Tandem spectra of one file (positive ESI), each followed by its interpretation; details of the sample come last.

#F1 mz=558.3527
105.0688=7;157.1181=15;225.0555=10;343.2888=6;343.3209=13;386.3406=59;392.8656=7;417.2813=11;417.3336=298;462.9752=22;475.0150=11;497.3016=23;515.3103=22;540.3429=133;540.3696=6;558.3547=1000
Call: Best ion formula, uncertain: C29H53NO7P+. This scan alone may not settle the call. Retention 2.7 min.

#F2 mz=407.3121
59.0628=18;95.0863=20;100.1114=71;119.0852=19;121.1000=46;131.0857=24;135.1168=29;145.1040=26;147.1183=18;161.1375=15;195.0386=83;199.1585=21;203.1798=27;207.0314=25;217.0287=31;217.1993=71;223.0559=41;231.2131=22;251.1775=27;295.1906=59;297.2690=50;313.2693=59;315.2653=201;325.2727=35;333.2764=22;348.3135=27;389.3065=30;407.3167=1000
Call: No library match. No formula scored well. Low-mass fragments fit 135.1168 C10H15+, 131.0857 C10H11+, 119.0852 C9H11+, 100.1114 C6H14N+, 95.0863 C7H11+. Retention 2.9 min.

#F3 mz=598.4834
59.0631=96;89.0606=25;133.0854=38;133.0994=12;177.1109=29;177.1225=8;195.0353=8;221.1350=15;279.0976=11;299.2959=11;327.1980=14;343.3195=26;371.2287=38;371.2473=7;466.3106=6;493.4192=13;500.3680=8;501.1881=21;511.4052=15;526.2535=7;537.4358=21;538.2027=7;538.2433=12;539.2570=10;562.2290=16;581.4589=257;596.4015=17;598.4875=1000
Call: Best ion formula, uncertain: C31H68NO9+. This scan alone may not settle the call. Retention 3.0 min.

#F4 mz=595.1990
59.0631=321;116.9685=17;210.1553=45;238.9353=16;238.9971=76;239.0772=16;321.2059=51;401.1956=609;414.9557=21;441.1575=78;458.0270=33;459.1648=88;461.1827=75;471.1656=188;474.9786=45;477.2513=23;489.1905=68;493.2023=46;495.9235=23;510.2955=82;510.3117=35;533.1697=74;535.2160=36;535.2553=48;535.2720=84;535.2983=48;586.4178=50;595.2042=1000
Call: Best ion formula, uncertain: C26H36NaO14+. Retention 3.1 min.
Peaks: 595.2042 = C26H36NaO14+ precursor; 493.2023 = C23H34NaO10+; 461.1827 = C24H29O9+

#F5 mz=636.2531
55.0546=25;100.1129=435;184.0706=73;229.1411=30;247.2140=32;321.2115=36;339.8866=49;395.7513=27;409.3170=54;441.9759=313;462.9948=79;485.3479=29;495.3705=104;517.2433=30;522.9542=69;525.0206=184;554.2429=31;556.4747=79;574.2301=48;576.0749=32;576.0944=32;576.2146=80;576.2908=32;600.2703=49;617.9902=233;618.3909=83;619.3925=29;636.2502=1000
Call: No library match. No formula scored well. Low-mass fragments fit 100.1129 C6H14N+, 55.0546 C4H7+. Retention 3.1 min.

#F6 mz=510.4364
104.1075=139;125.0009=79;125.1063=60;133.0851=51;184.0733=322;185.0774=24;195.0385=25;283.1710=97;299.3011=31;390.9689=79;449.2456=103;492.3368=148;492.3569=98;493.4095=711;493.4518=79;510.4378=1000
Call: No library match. No formula scored well. Mass differences fit NH3 to 493.4095. Low-mass fragments fit 104.1075 C5H14NO+. Commonly read as 104.1075 (choline), though other structures fit. Retention 3.1 min.

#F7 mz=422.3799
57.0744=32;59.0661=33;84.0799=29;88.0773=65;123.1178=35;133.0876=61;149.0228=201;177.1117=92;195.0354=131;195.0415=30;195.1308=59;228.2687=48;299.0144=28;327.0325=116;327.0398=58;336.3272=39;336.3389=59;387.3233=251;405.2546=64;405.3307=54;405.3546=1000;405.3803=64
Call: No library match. Candidate ion formulas, none certain: C30H48N+ 0.11. Mass differences fit NH3 to 405.3546. Retention 3.3 min.

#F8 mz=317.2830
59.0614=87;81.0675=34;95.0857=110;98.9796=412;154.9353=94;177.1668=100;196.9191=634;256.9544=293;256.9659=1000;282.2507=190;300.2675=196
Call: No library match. No formula scored well. Low-mass fragments fit 95.0857 C7H11+, 59.0614 C2H7N2+. Retention 3.5 min.

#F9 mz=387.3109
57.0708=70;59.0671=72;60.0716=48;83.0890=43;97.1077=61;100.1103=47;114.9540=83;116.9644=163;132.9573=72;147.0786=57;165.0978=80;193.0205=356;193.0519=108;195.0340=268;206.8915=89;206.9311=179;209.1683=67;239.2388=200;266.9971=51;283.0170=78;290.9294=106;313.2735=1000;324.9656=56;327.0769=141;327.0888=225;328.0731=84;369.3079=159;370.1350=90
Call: Best ion formula, uncertain: C22H43O5+. This scan alone may not settle the call. Retention 3.5 min.

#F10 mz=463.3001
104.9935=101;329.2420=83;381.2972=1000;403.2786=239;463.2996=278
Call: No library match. Candidate ion formulas, none certain: C22H43N2O8+ 0.21. Mass differences fit C2H4O2 to 403.2786. Retention 3.7 min.

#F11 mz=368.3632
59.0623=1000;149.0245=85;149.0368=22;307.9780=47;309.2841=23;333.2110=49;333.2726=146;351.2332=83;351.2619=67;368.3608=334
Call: The ion is C22H46N3O+. This ion alone may not settle the call. Much of the strong signal is not assigned to this ion. Retention 3.7 min.

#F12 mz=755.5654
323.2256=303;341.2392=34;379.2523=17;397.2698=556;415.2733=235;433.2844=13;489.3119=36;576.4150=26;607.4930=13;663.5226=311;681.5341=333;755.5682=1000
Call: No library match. Candidate ion formulas, none certain: C42H80N2O7P+ 0.10. Retention 3.8 min.

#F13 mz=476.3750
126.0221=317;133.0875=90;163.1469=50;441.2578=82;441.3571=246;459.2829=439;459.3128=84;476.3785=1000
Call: Best ion formula, uncertain: C26H54NO4S+. Retention 4.3 min.

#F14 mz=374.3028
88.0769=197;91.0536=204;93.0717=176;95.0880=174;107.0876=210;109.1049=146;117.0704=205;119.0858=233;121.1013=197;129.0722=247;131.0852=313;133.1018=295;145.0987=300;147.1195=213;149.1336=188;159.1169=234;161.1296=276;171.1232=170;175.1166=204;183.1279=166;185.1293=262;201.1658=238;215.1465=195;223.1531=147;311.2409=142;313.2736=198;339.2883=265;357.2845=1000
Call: Best ion formula, uncertain: C24H40NO2+. This scan alone may not settle the call. Retention 4.4 min.

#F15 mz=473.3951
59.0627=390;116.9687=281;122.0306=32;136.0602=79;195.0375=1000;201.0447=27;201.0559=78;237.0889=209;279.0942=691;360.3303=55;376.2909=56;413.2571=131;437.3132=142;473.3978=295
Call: Best ion formula, uncertain: C26H53N2O5+. This ion alone may not settle the call. Much of the strong signal is not assigned to this ion. Retention 4.5 min.

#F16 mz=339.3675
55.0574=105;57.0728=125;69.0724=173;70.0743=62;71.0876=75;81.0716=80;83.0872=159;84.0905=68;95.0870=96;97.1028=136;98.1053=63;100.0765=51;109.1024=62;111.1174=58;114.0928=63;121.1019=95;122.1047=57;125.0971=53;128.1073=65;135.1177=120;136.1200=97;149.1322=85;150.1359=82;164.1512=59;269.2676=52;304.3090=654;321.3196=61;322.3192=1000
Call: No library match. No formula scored well. Low-mass fragments fit 135.1177 C10H15+, 125.0971 C8H13O+, 121.1019 C9H13+, 111.1174 C8H15+, 109.1024 C8H13+, 100.0765 C5H10NO+. Retention 4.6 min.

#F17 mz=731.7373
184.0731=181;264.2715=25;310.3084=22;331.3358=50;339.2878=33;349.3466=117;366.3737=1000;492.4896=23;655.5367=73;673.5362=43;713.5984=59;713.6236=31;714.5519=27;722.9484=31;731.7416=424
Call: Possibly a dimer of the ion at 366.3737. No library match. Candidate ion formulas, none certain: C48H95N2O2+ 0.20. Retention 5.5 min.

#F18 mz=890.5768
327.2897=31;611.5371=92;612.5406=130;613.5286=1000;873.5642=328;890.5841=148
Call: Best ion formula, uncertain: C46H85NO13P+. Likely class: Glycerophospholipids. This scan alone may not settle the call. Retention 5.6 min.

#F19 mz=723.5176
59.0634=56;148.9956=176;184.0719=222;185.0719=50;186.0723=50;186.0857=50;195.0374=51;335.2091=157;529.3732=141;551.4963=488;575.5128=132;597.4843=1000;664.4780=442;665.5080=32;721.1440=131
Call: Best ion formula, uncertain: C38H76O10P+. Retention 5.8 min.
Peaks: 597.4843 = C32H70O7P+; 335.2091 = C16H31O7+

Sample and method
Organism or sample type: Mus musculus
Method: QTOF positive mode
Strain: BL6 (C57BL/6J)
Treatment: control diet
Genotype: db/+ heterozygote
Material: sciatic nerve
Time: 36 weeks of age
Study: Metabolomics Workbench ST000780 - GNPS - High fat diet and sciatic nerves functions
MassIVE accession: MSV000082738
